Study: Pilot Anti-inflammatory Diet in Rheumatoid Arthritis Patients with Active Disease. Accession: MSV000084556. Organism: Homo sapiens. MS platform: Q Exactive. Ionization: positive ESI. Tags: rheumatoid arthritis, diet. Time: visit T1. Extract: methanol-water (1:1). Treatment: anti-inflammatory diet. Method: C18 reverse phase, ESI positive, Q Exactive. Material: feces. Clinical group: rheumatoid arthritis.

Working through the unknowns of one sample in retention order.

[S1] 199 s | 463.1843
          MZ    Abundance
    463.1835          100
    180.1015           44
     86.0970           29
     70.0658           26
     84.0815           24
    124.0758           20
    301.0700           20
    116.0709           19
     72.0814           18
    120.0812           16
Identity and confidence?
[M+Na]+ of C24H28N2O6, probably Diferuloyl putrescine, COc1cc(C=CC(=O)NCCCCNC(=O)C=Cc2ccc(O)c(OC)c2)ccc1O. Class: Cinnamic acids and derivatives. Another ion of the same compound would help confirm this. Confidence 0.82.
Peak assignments: 70.0658 = C4H8N+; 72.0814 = C4H10N+; 84.0815 = C5H10N+; 86.0970 = C5H12N+; 116.0709 = C5H10NO2+; 120.0812 = C8H10N+; 124.0758 = C7H10NO+; 180.1015 = C10H14NO2+; 301.0700 = C16H13O6+; 463.1835 = C24H28N2NaO6+ precursor

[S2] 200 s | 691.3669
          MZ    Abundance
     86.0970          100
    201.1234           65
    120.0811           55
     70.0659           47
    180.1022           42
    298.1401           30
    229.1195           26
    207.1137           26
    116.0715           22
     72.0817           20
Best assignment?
Low-mass fragments fit 120.0811 C8H10N+, 86.0970 C5H12N+.

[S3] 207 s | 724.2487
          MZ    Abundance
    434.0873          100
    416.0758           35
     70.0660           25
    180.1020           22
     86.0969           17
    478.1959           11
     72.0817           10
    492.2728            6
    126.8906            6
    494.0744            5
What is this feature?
Formula candidates: C35H44NNaO12P+, score 0.10. Low-mass fragments fit 86.0969 C5H12N+.

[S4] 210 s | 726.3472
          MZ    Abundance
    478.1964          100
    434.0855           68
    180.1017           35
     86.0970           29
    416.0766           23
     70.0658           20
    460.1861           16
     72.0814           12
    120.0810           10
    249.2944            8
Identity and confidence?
Low-mass fragments fit 120.0810 C8H10N+, 86.0970 C5H12N+, 72.0814 C4H10N+, 70.0658 C4H8N+.

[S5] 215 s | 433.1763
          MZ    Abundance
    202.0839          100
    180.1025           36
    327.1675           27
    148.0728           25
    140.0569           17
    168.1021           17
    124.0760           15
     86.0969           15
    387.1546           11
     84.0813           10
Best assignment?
Low-mass fragments fit 124.0760 C7H10NO+, 86.0969 C5H12N+, 84.0813 C5H10N+.

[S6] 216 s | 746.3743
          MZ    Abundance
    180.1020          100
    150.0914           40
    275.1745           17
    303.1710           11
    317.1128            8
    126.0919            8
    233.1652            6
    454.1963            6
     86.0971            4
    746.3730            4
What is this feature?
Low-mass fragments fit 150.0914 C9H12NO+, 126.0919 C7H12NO+.

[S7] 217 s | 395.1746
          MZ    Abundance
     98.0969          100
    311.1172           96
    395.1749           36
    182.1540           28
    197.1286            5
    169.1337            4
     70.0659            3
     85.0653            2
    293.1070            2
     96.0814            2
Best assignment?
[M+H]+ of C18H26N4O4S, probably CC(C)CC(=O)N1CCCC(COc2cccc3c2C(N)=NS(=O)(=O)N3)C1. Class: Pyrrolidines. Confidence 0.73.
Candidates for C18H26N4O4S [M+H]+, with the chance of each: 0.73 CC(C)CC(=O)N1CCCC(COc2cccc3c2C(N)=NS(=O)(=O)N3)C1; 0.03 CCCCC(=O)N1CCCC(COc2cccc3c2C(N)=NS(=O)(=O)N3)C1; 0.24 other
Peak assignments: 98.0969 = C6H12N+; 182.1540 = C11H20NO+ from *CC1CCCN(C(=O)CC(C)C)C1; 197.1286 = C10H17N2O2+; 311.1172 = C13H19N4O3S+ from *N1CCCC(COc2cccc3c2C(N)=NS(=O)(=O)N3)C1; 395.1749 = C18H27N4O4S+ precursor

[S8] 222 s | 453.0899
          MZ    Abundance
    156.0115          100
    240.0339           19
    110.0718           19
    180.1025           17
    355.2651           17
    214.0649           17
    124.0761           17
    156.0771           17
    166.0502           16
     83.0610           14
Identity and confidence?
Low-mass fragments fit 156.0771 C6H10N3O2+, 124.0761 C7H10NO+, 110.0718 C5H8N3+, 83.0610 C4H7N2+.

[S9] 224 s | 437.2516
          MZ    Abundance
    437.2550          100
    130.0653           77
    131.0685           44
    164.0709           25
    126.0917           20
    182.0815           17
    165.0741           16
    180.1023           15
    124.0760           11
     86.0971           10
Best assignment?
Low-mass fragments fit 130.0653 C9H8N+, 126.0917 C7H12NO+, 124.0760 C7H10NO+, 86.0971 C5H12N+.

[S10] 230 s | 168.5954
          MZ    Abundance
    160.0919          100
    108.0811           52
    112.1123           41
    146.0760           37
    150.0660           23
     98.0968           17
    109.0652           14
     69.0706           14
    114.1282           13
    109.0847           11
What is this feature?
Not annotated.

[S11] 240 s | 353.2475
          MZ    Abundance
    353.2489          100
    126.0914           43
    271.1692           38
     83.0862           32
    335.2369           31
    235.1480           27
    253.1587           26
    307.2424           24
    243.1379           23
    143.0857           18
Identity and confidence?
The ion is C24H33O2+. Class: Steroids and steroid derivatives. May be an in-source fragment. Confidence 1.00.
Peak assignments: 83.0862 = C6H11+; 143.0857 = C11H11+; 235.1480 = C18H19+; 243.1379 = C16H19O2+; 253.1587 = C18H21O+; 271.1692 = C18H23O2+ (C6H10 lost); 307.2424 = C23H31+ (CH2O2 lost); 335.2369 = C24H31O+ (H2O lost); 353.2489 = C24H33O2+ precursor

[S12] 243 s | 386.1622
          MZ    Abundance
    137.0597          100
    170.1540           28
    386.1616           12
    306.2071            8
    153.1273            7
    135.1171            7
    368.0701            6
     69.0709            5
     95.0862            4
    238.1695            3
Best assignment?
Formula candidates: C18H28NO6S+, score 0.36; C21H25ClN3O2+, score 0.17. Low-mass fragments fit 170.1540 C10H20NO+, 153.1273 C10H17O+, 135.1171 C10H15+.

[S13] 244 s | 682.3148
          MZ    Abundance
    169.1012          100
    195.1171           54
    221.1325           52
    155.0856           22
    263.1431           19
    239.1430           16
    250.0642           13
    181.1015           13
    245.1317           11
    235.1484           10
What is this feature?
Formula candidates: C36H48N3O8S+, score 0.13. Low-mass fragments fit 169.1012 C13H13+, 155.0856 C12H11+.

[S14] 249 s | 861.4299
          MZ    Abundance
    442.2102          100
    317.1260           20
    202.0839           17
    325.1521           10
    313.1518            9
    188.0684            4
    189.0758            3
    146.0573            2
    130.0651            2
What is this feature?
Best ion formula, uncertain: C50H58N6NaO6+. Confidence 0.79.
Peak assignments: 188.0684 = C9H11NNaO2+; 202.0839 = C10H13NNaO2+

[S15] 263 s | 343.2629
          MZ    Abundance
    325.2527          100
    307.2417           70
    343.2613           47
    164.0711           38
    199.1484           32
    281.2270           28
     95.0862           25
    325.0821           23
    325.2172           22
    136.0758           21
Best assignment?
Best ion formula, uncertain: C23H35O2+. Confidence 0.81.
Peak assignments: 95.0862 = C7H11+; 199.1484 = C15H19+; 281.2270 = C21H29+ (C2H6O2 lost); 307.2417 = C23H31+ (2 H2O lost); 325.2527 = C23H33O+ (H2O lost); 343.2613 = C23H35O2+ precursor

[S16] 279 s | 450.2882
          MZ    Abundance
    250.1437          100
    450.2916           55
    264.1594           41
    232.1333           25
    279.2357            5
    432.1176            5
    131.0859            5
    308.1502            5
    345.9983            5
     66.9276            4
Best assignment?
Formula candidates: C25H41ClN3O2+, score 0.08.

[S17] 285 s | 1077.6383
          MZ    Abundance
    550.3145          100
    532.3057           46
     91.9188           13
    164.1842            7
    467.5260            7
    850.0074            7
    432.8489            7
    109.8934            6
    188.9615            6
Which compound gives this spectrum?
Best ion formula, uncertain: C62H90N2NaO12+. Another ion of the same compound would help confirm this. Some main peaks are unassigned, so the spectrum may be mixed.

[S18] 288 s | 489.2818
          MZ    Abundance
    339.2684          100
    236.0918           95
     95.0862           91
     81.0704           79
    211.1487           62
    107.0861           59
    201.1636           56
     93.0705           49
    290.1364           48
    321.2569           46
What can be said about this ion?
Best ion formula, uncertain: C26H42NaO7+. Confidence 0.54.
Peak assignments: 81.0704 = C6H9+; 93.0705 = C7H9+; 95.0862 = C7H11+; 107.0861 = C8H11+; 201.1636 = C15H21+; 211.1487 = C16H19+; 339.2684 = C24H35O+

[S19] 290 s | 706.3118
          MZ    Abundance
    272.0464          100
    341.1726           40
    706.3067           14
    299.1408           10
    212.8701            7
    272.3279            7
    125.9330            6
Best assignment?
Formula candidates: C27H59NNaO12P2S+, score 0.78. The first would be C27H59NO12P2S as [M+Na]+.

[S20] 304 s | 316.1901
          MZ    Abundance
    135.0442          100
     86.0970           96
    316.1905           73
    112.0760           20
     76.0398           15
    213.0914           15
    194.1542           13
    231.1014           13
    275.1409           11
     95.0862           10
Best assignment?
[M+H]+ of C19H25NO3, probably piperettine, O=C(CCCCC=Cc1ccc2c(c1)OCO2)N1CCCCC1. Class: Benzodioxoles. Confidence 0.76.
Candidates for C19H25NO3 [M+H]+, with the chance of each: 0.76 piperettine, O=C(CCCCC=Cc1ccc2c(c1)OCO2)N1CCCCC1; 0.24 other
Peak assignments: 76.0398 = C2H6NO2+; 86.0970 = C5H12N+ from *N1CCCCC1; 95.0862 = C7H11+; 112.0760 = C6H10NO+ from *C(=O)N1CCCCC1; 135.0442 = C8H7O2+; 194.1542 = C12H20NO+ from *C=CCCCCC(=O)N1CCCCC1; 213.0914 = C14H13O2+; 231.1014 = C14H15O3+ from *C(=O)CCCCC=Cc1ccc2c(c1)OCO2; 316.1905 = C19H26NO3+ precursor

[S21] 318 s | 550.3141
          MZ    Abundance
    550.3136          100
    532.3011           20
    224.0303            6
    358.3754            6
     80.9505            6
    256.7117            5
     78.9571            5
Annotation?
Best ion formula, uncertain: C31H45NNaO6+. Another ion of the same compound would help confirm this.

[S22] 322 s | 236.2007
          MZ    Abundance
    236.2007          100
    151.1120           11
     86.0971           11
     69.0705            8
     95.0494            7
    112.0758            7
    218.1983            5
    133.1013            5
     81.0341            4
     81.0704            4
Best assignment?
Likely the lipid FA 10:2 amide of piperidine (C15H25NO, [M+H]+). Confidence 0.78.
Peak assignments: 69.0705 = C5H9+; 81.0341 = C5H5O+; 81.0704 = C6H9+; 86.0971 = C5H12N+; 95.0494 = C6H7O+; 112.0758 = C6H10NO+; 133.1013 = C10H13+; 151.1120 = C10H15O+ (C5H11N lost); 236.2007 = C15H26NO+ precursor

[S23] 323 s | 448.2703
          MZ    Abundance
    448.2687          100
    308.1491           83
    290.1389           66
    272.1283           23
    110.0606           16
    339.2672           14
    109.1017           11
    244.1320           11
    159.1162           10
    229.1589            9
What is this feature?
Formula candidates: C25H38NO6+, score 0.64. The first would be C25H37NO6 as [M+H]+. Assuming C25H38NO6+: fragment formulas: 308.1491 C16H22NO5+, 290.1389 C16H20NO4+, 272.1283 C16H18NO3+, 229.1589 C16H21O+, 159.1162 C12H15+, 110.0606 C6H8NO+, 109.1017 C8H13+.

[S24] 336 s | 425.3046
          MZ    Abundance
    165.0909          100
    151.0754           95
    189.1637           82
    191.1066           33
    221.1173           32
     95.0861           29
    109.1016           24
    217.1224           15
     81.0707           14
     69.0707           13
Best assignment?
Best ion formula, uncertain: C28H41O3+. Confidence 0.78.
Peak assignments: 69.0707 = C5H9+; 81.0707 = C6H9+; 95.0861 = C7H11+; 109.1016 = C8H13+; 151.0754 = C9H11O2+; 165.0909 = C10H13O2+; 189.1637 = C14H21+; 191.1066 = C12H15O2+; 217.1224 = C14H17O2+; 221.1173 = C13H17O3+

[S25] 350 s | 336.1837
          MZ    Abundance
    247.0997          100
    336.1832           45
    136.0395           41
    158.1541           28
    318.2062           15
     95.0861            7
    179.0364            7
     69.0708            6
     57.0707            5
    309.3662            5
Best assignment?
[M+H]+ of C18H26ClN3O, probably Hydroxychloroquine, CCN(CCO)CCCC(C)Nc1ccnc2cc(Cl)ccc12. Class: Quinolines and derivatives. Confidence 0.74.
Candidates for C18H26ClN3O [M+H]+, with the chance of each: 0.74 Hydroxychloroquine, CCN(CCO)CCCC(C)Nc1ccnc2cc(Cl)ccc12; 0.07 CC[N+]([O-])(CC)CCCC(C)Nc1ccnc2cc(Cl)ccc12; 0.19 other
Peak assignments: 57.0707 = C4H9+; 69.0708 = C5H9+; 95.0861 = C7H11+; 158.1541 = C9H20NO+ from *C(C)CCCN(CC)CCO; 179.0364 = C9H8ClN2+ from *Nc1ccnc2cc(Cl)ccc12; 247.0997 = C14H16ClN2+ from *CCCC(C)Nc1ccnc2cc(Cl)ccc12; 336.1832 = C18H27ClN3O+ precursor

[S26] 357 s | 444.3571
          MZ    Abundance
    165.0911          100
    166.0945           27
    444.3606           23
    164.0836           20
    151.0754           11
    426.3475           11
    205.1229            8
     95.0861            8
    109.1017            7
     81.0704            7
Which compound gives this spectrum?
Best ion formula, uncertain: C29H47O3+. What was isolated is the M+1 isotope of that ion. Confidence 0.53.

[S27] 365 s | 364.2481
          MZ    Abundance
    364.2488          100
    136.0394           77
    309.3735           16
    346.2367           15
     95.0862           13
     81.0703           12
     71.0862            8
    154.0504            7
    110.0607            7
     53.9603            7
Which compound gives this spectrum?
Tentatively 2-hydroxy-5-(tetradecanoylamino)benzoic acid, CCCCCCCCCCCCCC(=O)Nc1ccc(O)c(C(=O)O)c1 or a related isomer (C21H33NO4, [M+H]+). Class: Benzene and substituted derivatives. Confidence 0.63.
Candidates for C21H33NO4 [M+H]+, with the chance of each: 0.63 2-hydroxy-5-(tetradecanoylamino)benzoic acid, CCCCCCCCCCCCCC(=O)Nc1ccc(O)c(C(=O)O)c1; 0.37 other
Peak assignments: 71.0862 = C5H11+; 81.0703 = C6H9+; 95.0862 = C7H11+; 110.0607 = C6H8NO+; 136.0394 = C7H6NO2+; 154.0504 = C7H8NO3+; 364.2488 = C21H34NO4+ precursor

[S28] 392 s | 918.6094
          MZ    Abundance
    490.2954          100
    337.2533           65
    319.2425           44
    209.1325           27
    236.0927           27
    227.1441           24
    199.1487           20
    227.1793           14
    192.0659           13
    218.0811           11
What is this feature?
Unknown.
